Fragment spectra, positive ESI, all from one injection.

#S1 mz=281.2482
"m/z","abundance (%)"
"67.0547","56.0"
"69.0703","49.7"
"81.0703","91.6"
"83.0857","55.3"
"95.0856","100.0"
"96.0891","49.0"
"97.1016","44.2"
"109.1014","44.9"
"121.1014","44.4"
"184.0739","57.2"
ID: Low-mass fragments fit 121.1014 C9H13+, 109.1014 C8H13+, 97.1016 C7H13+, 95.0856 C7H11+, 83.0857 C6H11+, 81.0703 C6H9+, 69.0703 C5H9+, 67.0547 C5H7+. tR 6.5 min.

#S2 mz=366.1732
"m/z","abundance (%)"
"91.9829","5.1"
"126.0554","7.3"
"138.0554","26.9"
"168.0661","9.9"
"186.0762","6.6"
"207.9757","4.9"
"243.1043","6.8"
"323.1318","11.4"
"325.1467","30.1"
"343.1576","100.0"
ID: Low-mass fragments fit 168.0661 C8H10NO3+, 138.0554 C7H8NO2+, 126.0554 C6H8NO2+. tR 6.6 min.

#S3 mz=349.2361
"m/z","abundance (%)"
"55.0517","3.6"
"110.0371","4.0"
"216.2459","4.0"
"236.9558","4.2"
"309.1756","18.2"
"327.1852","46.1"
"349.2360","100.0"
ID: Best ion formula, uncertain: C19H34NaO4+. This ion alone may not settle the call. tR 6.6 min.

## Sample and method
Source: Mus musculus
Acquired on: Q Exactive
Extract: methanol-water (1:1)
Method: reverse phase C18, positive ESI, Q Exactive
Material: jejunum
Title: ABX 3D Mouse Plates 1-16
Accession: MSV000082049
